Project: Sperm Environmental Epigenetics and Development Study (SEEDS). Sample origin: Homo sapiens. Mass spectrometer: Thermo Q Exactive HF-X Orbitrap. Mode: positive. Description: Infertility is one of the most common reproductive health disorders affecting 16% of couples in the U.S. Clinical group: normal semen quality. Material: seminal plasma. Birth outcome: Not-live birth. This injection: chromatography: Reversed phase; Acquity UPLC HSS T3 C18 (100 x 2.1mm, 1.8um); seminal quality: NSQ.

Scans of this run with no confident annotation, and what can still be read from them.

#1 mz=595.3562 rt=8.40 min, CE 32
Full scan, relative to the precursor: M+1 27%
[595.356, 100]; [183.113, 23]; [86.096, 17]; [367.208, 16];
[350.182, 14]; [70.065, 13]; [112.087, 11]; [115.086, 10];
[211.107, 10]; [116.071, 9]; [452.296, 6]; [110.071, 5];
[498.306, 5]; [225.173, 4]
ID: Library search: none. Tentative formulas, best first: C26H51N4O11+ (100% of fragment height). Assuming C26H51N4O11+: assigned ions: 452.296 C20H42N3O8+, 367.208 C15H31N2O8+, 350.182 C15H28NO8+, 211.107 C10H15N2O3+, 183.113 C9H15N2O2+, 116.071 C5H10NO2+, 115.086 C5H11N2O+, 112.087 C5H10N3+, 110.071 C5H8N3+, 86.096 C5H12N+, 70.065 C4H8N+.

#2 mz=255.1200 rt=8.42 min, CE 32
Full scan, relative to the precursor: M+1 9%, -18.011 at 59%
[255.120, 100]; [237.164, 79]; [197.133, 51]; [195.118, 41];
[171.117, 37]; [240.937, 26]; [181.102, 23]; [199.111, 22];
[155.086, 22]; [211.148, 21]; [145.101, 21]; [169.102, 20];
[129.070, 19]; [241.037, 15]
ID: Likely calcium adduct ion: CaC11H23N2S+.

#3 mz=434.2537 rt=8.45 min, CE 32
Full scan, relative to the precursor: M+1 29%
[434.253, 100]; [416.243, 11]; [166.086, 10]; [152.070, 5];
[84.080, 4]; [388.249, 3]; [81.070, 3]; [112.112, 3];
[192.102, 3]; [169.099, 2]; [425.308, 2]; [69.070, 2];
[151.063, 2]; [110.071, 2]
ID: Ion formula probably C24H36NO6+.
Assigned peaks: 69.070 C5H9+ | 81.070 C6H9+ | 84.080 C5H10N+ | 112.112 C7H14N+ | 151.063 C8H9NO2+• | 166.086 C9H12NO2+ | 192.102 C11H14NO2+ | 388.249 C23H34NO4+ (CH2O2 lost) | 416.243 C24H34NO5+ (H2O lost) | 434.253 C24H36NO6+ precursor

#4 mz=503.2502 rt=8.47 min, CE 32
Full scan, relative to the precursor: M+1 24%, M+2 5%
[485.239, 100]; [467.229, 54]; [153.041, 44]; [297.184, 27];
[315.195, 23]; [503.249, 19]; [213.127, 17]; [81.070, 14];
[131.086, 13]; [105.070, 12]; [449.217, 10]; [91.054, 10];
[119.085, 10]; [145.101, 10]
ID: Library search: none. Tentative formulas, best first: C25H35N4O7+ (100% of fragment height). The first would be C25H34N4O7 as [M+H]+. Assuming C25H35N4O7+: fragments: 485.239 C25H33N4O6+, 467.229 C25H31N4O5+, 315.195 C20H27O3+, 297.184 C20H25O2+, 213.127 C15H17O+, 153.041 C5H5N4O2+, 145.101 C11H13+, 131.086 C10H11+, 119.085 C9H11+, 105.070 C8H9+, 91.054 C7H7+, 81.070 C6H9+. Mass differences fit H2O to 485.239, 2 H2O to 467.229.

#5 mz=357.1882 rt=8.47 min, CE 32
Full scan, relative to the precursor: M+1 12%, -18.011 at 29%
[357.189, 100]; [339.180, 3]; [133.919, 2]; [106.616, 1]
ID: Ion formula probably C16H30NaO7+. A better scan would help confirm this.

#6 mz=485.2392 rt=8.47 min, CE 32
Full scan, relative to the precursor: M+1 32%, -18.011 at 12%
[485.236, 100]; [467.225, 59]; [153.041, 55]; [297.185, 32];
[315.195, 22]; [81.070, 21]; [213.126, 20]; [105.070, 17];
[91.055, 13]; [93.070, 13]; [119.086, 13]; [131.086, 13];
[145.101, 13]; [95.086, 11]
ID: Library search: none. No confident formula. Fragments with one fitting formula: 145.101 C11H13+, 131.086 C10H11+, 119.086 C9H11+, 105.070 C8H9+, 95.086 C7H11+, 93.070 C7H9+, 91.055 C7H7+, 81.070 C6H9+. Commonly read as 91.055 (benzyl or tropylium), though other structures fit.

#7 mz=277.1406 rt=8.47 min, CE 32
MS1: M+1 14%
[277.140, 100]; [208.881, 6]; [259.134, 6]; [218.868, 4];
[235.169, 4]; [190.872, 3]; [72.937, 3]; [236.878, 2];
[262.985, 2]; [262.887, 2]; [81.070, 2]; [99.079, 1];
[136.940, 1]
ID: Likely inorganic or metal-containing ion. A better scan would help confirm this.

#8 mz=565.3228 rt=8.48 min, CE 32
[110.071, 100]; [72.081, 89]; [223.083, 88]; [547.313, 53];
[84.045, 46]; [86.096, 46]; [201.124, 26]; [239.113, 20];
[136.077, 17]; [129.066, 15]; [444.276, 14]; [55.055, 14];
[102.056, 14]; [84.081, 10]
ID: Ion C28H45N4O8+, likely [M+H]+ of C28H44N4O8; structure open. The spectrum may be mixed.
Assigned peaks: 55.055 C4H7+ | 72.081 C4H10N+ | 84.045 C4H6NO+ | 84.081 C5H10N+ | 86.096 C5H12N+ | 102.056 C4H8NO2+ | 110.071 C5H8N3+ | 129.066 C5H9N2O2+ | 201.124 C9H17N2O3+ | 223.083 C9H11N4O3+ | 444.276 C26H38NO5+ (C2H7N3O3 lost) | 547.313 C28H43N4O7+ (H2O lost)
